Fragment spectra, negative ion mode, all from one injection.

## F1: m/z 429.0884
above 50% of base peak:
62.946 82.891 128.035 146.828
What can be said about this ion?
Reads as inorganic or metal-containing ion. Confidence 0.65. Elutes at 836 s. Collision energy 77.

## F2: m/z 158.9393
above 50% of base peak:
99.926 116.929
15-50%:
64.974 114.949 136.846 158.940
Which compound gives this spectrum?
Reads as metal adduct ion. Confidence 0.82. Elutes at 837 s. Collision energy 77.

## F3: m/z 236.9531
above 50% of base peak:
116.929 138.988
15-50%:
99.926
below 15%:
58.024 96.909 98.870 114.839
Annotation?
Reads as inorganic or metal-containing ion. Confidence 0.80. The spectrum may be mixed. Elutes at 837 s. Collision energy 77.

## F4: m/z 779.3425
above 50% of base peak:
189.089 [C7H13N2O4-] 389.170 [C16H21N8O4-]
15-50%:
128.036 [C5H6NO3-] 128.072 [C6H10NO2-] 171.077 [C7H11N2O3-] 371.159
below 15%:
109.865 199.074 [C9H7N6-]
What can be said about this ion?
Best ion formula, uncertain: C30H51N8O16-. Confidence 0.81. Elutes at 837 s. Collision energy 77.

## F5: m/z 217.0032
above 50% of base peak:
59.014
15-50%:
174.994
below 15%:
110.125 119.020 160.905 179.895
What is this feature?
Ranked ion formulas (unconfirmed): C4H11O6P2- 0.15. Precursor loses C2H2O to 174.994. Elutes at 838 s. Collision energy 77.

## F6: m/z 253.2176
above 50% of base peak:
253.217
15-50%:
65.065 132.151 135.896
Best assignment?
Ion formula C16H29O2-; adduct and structure open. Elutes at 838 s. Collision energy 77.

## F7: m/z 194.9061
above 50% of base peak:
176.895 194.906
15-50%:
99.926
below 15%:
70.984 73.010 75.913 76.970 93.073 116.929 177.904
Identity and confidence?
Reads as inorganic or metal-containing ion. Confidence 0.80. Elutes at 838 s. Collision energy 77.

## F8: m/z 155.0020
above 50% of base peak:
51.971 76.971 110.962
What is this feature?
Best ion formula, uncertain: C3H7O5S-. Elutes at 839 s. Collision energy 77.

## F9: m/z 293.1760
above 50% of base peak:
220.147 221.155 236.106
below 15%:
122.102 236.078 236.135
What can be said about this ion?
Ranked ion formulas (unconfirmed): C17H25O4- 0.86. Elutes at 839 s. Collision energy 77.

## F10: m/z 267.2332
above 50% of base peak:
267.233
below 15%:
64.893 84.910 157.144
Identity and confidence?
Best ion formula, uncertain: C17H31O2-. Elutes at 839 s. Collision energy 77.

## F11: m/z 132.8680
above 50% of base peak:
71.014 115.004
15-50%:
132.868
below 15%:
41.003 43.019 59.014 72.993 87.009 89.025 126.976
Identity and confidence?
No confident match or formula. The spectrum may be mixed. Elutes at 839 s. Collision energy 77.

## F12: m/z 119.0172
above 50% of base peak:
76.970 [CHO2S- loss of C3H6] 119.017 [precursor]
15-50%:
60.975 [CHOS- loss of C3H6O]
below 15%:
45.048 51.913 59.967 78.107
What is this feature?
Best ion formula, uncertain: C4H7O2S-. Class: Sulfonyls. Confidence 0.51. Elutes at 840 s. Collision energy 77.

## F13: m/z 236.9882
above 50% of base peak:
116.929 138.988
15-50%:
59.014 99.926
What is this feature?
Reads as inorganic or metal-containing ion. Confidence 0.80. Elutes at 840 s. Collision energy 77.

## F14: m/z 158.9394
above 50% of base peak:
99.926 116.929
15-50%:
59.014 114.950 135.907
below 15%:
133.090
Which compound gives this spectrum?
Reads as inorganic or metal-containing ion. Confidence 0.80. Elutes at 840 s. Collision energy 77.

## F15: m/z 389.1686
above 50% of base peak:
189.088 [C7H13N2O4-]
15-50%:
128.036 [C5H6NO3-] 128.072 [C6H10NO2-] 389.169 [precursor]
below 15%:
88.041 [C3H6NO2-] 126.056 127.052 127.088 145.099 [C6H13N2O2-] 155.083 [C7H11N2O2-] 171.078 [C7H11N2O3-] 172.062 [C7H10NO4-] 199.073 [C8H11N2O4-] 200.105 238.120 [C11H16N3O3-] 282.110 [C12H16N3O5-] 327.168 371.159 [C15H23N4O7- loss of H2O]
Best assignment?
Likely alanyl-gamma-glutamyl-meso-diaminopimelic acid, CC(N)C(=O)NC(CCC(=O)NC(CCCC(N)C(=O)O)C(=O)O)C(=O)O or a close isomer (C15H26N4O8, [M-H]-). Confidence 0.74. Elutes at 841 s. Collision energy 77.
Ranked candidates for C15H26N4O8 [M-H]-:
  alanyl-gamma-glutamyl-meso-diaminopimelic acid, CC(N)C(=O)NC(CCC(=O)NC(CCCC(N)C(=O)O)C(=O)O)C(=O)O: 0.74
  CC(N)C(=O)NC(CCC(=O)O)C(=O)NC(CCCC(N)C(=O)O)C(=O)O: 0.05
  something else: 0.21

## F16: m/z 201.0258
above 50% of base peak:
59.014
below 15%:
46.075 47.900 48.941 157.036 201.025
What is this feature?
Ranked ion formulas (unconfirmed): C5H13O4S2- 0.11. Elutes at 841 s. Collision energy 77.

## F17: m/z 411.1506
above 50% of base peak:
211.070 [C7H12N2NaO4-]
15-50%:
411.150 [precursor]
below 15%:
80.894 145.098 163.049 176.925 181.060 [C6H10N2NaO3-] 235.110 280.139 312.324 367.168
Which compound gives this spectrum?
Likely alanyl-gamma-glutamyl-meso-diaminopimelic acid, CC(N)C(=O)NC(CCC(=O)NC(CCCC(N)C(=O)O)C(=O)O)C(=O)O or a close isomer (C15H26N4O8, [M+Na-2H]-). This ion alone may not settle the call. Confidence 0.70. Elutes at 841 s. Collision energy 77.

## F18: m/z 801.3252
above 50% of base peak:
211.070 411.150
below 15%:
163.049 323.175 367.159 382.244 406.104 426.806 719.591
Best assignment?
Best ion formula, uncertain: C30H50N8NaO16-. This ion alone may not settle the call. Confidence 0.79. Elutes at 842 s. Collision energy 77.

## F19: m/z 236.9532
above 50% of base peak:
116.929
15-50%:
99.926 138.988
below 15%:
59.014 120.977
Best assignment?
Reads as inorganic or metal-containing ion. Confidence 0.80. The spectrum may be mixed. Elutes at 842 s. Collision energy 77.

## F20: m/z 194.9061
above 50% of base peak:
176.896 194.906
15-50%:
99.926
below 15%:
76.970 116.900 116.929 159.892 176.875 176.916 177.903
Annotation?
Reads as inorganic or metal-containing ion. Confidence 0.80. Elutes at 842 s. Collision energy 77.

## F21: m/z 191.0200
above 50% of base peak:
87.009 [C3H3O3-] 111.009 [C5H3O3- loss of CH4O4]
15-50%:
85.030 [C4H5O2-] 191.019 [precursor]
What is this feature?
Tentatively Citric acid, O=C(O)CC(O)(CC(=O)O)C(=O)O or a related isomer (C6H8O7, [M-H]-). Class: Carboxylic acids and derivatives. Confidence 0.64. Elutes at 843 s. Collision energy 77.
Ranked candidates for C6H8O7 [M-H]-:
  Citric acid, O=C(O)CC(O)(CC(=O)O)C(=O)O: 0.43
  something else: 0.57

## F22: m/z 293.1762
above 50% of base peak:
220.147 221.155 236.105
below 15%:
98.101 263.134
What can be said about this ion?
Ranked ion formulas (unconfirmed): C17H25O4- 0.87. Elutes at 843 s. Collision energy 77.

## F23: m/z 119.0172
above 50% of base peak:
76.970 [CHO2S- loss of C3H6] 119.017 [precursor]
below 15%:
59.968 60.975 [CHOS- loss of C3H6O] 92.902 101.007 [C4H5OS- loss of H2O]
Which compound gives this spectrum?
Best ion formula, uncertain: C4H7O2S-. Class: Sulfonyls. Confidence 0.51. Elutes at 843 s. Collision energy 77.

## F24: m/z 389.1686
above 50% of base peak:
189.088 [C7H13N2O4-]
15-50%:
128.036 [C5H6NO3-] 128.072 [C6H10NO2-] 199.073 [C8H11N2O4-] 389.169 [precursor]
below 15%:
87.057 88.041 [C3H6NO2-] 111.045 127.088 [C6H11N2O-] 145.099 [C6H13N2O2-] 155.083 [C7H11N2O2-] 171.078 [C7H11N2O3-] 172.062 200.104 238.121 282.110 [C12H16N3O5-] 327.168 371.158 [C15H23N4O7- loss of H2O]
What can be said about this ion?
Likely alanyl-gamma-glutamyl-meso-diaminopimelic acid, CC(N)C(=O)NC(CCC(=O)NC(CCCC(N)C(=O)O)C(=O)O)C(=O)O or a close isomer (C15H26N4O8, [M-H]-). Confidence 0.74. Elutes at 844 s. Collision energy 77.
Ranked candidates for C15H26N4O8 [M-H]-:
  alanyl-gamma-glutamyl-meso-diaminopimelic acid, CC(N)C(=O)NC(CCC(=O)NC(CCCC(N)C(=O)O)C(=O)O)C(=O)O: 0.74
  CC(N)C(=O)NC(CCC(=O)O)C(=O)NC(CCCC(N)C(=O)O)C(=O)O: 0.05
  something else: 0.21

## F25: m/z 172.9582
above 50% of base peak:
154.948 [C2H3O4S2- loss of H2O]
15-50%:
76.970 [CHO2S- loss of CH4O3S]
below 15%:
51.945 64.934 153.157
Annotation?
Best ion formula, uncertain: C2H5O5S2-. This scan alone may not settle the call. Confidence 0.88. Elutes at 844 s. Collision energy 77.

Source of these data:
Sample origin: Escherichia coli
MS platform: Thermo Orbitrap Exploris 240
Sample metadata: dose: 4x MIC; strain: clinical isolate; material: bacterial cell pellet; time: 4 h
Data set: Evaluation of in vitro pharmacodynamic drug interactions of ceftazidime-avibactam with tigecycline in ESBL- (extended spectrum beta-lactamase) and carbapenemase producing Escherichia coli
